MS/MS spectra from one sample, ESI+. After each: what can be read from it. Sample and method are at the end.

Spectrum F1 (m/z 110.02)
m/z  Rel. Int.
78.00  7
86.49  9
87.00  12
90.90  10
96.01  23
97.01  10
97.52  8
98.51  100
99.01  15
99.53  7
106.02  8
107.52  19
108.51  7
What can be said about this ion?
Likely magnesium adduct ion: MgC2H7O2Na+. A better scan would help confirm this. Retention 0.5 min.

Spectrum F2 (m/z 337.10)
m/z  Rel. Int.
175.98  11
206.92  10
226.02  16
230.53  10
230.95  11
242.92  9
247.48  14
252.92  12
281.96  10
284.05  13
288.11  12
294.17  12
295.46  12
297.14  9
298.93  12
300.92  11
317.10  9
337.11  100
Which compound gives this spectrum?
Ion formula C18H18NaO5+; adduct and structure open. This ion alone may not settle the call. Retention 3.8 min.

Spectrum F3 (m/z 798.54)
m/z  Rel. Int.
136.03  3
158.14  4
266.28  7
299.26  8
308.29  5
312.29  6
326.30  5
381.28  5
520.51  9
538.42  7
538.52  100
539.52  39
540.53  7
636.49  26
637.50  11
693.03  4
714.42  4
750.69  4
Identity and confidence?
A weak lead: PI-Cer 34:0;O3, C40H80NO12P, [M+H]+. A better scan would help confirm this. Retention 9.3 min.

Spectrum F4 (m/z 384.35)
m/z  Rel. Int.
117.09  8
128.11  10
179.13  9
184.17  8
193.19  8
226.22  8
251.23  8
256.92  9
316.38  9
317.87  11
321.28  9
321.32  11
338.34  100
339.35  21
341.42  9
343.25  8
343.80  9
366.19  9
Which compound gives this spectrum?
Ion formula C23H46NO3+; adduct and structure open. A better scan would help confirm this. Retention 10.2 min.

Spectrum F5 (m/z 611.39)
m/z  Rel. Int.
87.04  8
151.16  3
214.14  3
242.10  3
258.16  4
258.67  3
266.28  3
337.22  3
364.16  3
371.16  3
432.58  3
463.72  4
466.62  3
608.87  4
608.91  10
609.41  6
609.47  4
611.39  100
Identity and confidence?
Tentative composition C35H56NaO7+. This ion alone may not settle the call. Retention 10.9 min.

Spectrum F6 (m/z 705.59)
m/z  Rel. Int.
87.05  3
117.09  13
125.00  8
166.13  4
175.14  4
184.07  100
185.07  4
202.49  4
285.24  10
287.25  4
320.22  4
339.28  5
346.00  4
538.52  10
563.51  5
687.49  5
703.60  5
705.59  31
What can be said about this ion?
Ion formula C39H82N2O6P+; adduct and structure open. Likely class: Sphingolipids. A better scan would help confirm this. Retention 11.2 min.

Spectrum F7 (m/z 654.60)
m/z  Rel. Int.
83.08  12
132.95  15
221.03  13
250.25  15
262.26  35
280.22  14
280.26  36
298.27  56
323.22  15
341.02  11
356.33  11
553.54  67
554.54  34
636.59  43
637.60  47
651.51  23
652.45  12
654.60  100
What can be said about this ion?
Tentative composition C40H80NO5+. A better scan would help confirm this. Retention 11.3 min.

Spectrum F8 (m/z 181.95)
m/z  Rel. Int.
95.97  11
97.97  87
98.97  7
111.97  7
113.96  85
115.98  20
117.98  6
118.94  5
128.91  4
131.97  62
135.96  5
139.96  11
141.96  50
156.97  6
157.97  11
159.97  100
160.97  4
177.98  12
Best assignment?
Reads as inorganic or metal-containing ion. A better scan would help confirm this. Retention 15.0 min.

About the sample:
Mass spectrometer: maXis
Run type: blank
Data set: CalTech murine model autism study
Repository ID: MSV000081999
